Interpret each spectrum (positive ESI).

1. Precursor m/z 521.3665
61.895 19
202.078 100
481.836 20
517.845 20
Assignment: Tentative composition C30H50NO6+. What was isolated is the M+1 isotope of that ion. Estimated probability 0.73. It comes off at 21.7 min. CE 23.

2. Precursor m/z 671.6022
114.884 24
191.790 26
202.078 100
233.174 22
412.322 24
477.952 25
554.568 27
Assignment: Tentative composition C40H80NO6+. What was isolated is the M+1 isotope of that ion. It comes off at 22.0 min. CE 23.

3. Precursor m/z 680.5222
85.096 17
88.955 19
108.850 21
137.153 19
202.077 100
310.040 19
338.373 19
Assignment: Tentative formulas, best first: C36H75NO8P+, score 0.12. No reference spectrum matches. It comes off at 22.8 min. CE 23.

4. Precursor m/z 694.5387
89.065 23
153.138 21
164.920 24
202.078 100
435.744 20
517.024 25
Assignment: Tentative composition C37H77NO8P+. This scan alone may not settle the call. Much of the strong signal is not assigned to this ion. It comes off at 22.8 min. CE 23.

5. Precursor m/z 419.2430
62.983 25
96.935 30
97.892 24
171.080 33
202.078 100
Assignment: Tentative formulas, best first: C24H35O6+, score 0.23. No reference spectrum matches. The spectrum may be mixed. It comes off at 23.2 min. CE 23.

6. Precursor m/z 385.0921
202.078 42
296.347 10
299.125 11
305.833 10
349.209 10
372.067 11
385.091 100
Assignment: Tentative formulas, best first: C20H17O8+, score 0.14. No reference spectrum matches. It comes off at 24.0 min. CE 23.

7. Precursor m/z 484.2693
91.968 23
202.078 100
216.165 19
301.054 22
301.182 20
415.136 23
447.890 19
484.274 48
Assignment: Tentative formulas, best first: C28H38NO6+, score 0.12. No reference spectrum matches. It comes off at 24.1 min. CE 23.

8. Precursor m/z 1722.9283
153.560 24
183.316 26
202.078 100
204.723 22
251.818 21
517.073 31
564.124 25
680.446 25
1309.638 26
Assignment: Tentative composition C85H136N13O18S3+. Estimated probability 0.88. It comes off at 24.1 min. CE 23.

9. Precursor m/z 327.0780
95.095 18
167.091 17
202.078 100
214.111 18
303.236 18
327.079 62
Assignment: Tentative formulas, best first: C18H16O4P+, score 0.19. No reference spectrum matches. It comes off at 24.4 min. CE 23.

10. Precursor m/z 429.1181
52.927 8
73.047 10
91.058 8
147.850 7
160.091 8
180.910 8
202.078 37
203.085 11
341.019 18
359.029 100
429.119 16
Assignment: Reads as siloxane background ion. Estimated probability 0.95. The spectrum may be mixed. It comes off at 24.8 min. CE 23.

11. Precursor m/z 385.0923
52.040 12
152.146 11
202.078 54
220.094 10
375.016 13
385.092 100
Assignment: Tentative formulas, best first: C18H17ClF3N2O2+, score 0.25; C17H17F3N2O3P+, score 0.10. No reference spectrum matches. It comes off at 25.9 min. CE 23.

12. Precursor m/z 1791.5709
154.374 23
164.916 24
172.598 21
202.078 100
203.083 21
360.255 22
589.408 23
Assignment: Tentative composition C86H98Cl3N10O26+. Estimated probability 0.64. It comes off at 26.1 min. CE 23.
Ranked candidates for C86H97Cl3N10O26 [M+H]+: Oritavancin, CNC(CC(C)C)C(=O)NC1C(=O)NC(CC(N)=O)C(=O)NC2C(=O)NC3C(=O)NC(C(=O)NC(C(=O)O)c4cc(O)cc(O)c4-c4cc3ccc4O)C(OC3CC(C)(N)C(O)C(C)O3)c3ccc(c(Cl)c3)Oc3cc2cc(c3OC2OC(CO)C(O)C(O)C2OC2CC(C)(NCc3ccc(-c4ccc(Cl)cc4)cc3)C(O)C(C)O2)Oc2ccc(cc2Cl)C1O: 0.41; none of these: 0.59

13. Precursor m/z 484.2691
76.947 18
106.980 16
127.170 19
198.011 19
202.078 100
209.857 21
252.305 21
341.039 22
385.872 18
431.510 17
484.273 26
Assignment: Tentative formulas, best first: C20H44N3O6P2+, score 0.22. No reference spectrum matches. It comes off at 26.2 min. CE 23.

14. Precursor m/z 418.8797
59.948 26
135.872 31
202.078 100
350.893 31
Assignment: Reads as inorganic or metal-containing ion. Estimated probability 0.65. The spectrum may be mixed. It comes off at 26.3 min. CE 23.

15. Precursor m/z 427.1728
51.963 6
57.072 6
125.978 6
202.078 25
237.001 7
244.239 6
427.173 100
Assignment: Tentative formulas, best first: C17H32O10P+, score 0.14. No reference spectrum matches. It comes off at 26.4 min. CE 23.

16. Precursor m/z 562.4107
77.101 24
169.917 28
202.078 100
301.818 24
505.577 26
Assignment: Tentative formulas, best first: C33H56NO6+, score 0.18. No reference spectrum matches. It comes off at 26.6 min. CE 23.

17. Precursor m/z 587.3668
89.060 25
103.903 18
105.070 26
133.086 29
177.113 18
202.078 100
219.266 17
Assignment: Tentative formulas, best first: C31H52N2NaO7+, score 0.30. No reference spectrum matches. The spectrum may be mixed. It comes off at 26.6 min. CE 23.

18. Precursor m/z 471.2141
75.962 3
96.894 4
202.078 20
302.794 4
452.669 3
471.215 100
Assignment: No confident formula. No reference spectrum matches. It comes off at 26.7 min. CE 23.

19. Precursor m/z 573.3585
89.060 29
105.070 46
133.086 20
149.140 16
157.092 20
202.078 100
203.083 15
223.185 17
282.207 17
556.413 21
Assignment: No confident formula. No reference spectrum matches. The spectrum may be mixed. It comes off at 26.7 min. CE 23.

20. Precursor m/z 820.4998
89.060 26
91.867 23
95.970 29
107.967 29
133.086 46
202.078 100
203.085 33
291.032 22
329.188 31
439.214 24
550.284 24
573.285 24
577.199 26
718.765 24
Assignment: No confident formula. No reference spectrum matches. It comes off at 26.8 min. CE 23.

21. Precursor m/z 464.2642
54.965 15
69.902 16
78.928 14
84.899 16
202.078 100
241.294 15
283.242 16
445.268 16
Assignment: Tentative formulas, best first: C25H38NO7+, score 0.13. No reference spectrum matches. It comes off at 26.9 min. CE 23.

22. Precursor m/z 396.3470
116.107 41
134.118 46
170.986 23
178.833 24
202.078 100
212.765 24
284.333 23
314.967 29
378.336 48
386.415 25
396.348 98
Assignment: Tentative composition C24H46NO3+. The spectrum may be mixed. It comes off at 27.0 min. CE 23.

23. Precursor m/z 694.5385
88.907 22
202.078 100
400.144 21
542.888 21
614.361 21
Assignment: Tentative formulas, best first: C37H77NO8P+, score 0.10. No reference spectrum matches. It comes off at 27.1 min. CE 23.

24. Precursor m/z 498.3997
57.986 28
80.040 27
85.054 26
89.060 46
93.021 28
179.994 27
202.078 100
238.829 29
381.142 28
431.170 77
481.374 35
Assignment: Tentative composition C25H56NO8+. This spectrum alone may not be enough to confirm it. It comes off at 27.3 min. CE 23.

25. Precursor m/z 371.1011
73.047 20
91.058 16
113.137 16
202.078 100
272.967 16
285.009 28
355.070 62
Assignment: No confident formula. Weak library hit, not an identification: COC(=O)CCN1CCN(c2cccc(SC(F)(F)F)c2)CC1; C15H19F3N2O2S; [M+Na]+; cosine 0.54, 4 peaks. The spectrum may be mixed. It comes off at 27.4 min. CE 23.

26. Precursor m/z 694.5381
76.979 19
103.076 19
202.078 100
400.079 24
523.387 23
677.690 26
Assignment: Tentative composition C37H77NO8P+. Estimated probability 0.57. It comes off at 27.9 min. CE 23.
Peaks: 103.076 C5H11O2+

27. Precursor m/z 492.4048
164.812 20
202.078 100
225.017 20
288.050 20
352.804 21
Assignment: Tentative composition C30H54NO4+. It comes off at 28.7 min. CE 23.

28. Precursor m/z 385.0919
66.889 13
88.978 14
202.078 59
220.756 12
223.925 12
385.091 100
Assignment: Tentative formulas, best first: C17H17F3N2O3P+, score 0.09. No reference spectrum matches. It comes off at 28.7 min. CE 23.

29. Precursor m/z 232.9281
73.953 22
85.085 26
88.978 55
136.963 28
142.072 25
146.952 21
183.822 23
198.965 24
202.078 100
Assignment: Reads as inorganic or metal-containing ion. Estimated probability 0.65. The spectrum may be mixed. It comes off at 28.8 min. CE 23.

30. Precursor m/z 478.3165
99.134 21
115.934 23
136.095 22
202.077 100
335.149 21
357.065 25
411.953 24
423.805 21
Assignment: Tentative formulas, best first: C27H44NO6+, score 0.21. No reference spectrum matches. It comes off at 29.8 min. CE 23.

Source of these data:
Organism: Homo sapiens
Acquired on: Thermo Orbitrap Exploris 240
Preparation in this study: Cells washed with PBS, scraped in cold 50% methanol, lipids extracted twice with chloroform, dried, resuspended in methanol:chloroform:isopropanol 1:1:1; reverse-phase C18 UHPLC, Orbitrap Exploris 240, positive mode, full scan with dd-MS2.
Time: 24 hours post infection
Strain: HFF-hTERT fibroblasts
Material: cultured fibroblast cells
Treatment: HCMV infection (TB40/E-GFP)
Project: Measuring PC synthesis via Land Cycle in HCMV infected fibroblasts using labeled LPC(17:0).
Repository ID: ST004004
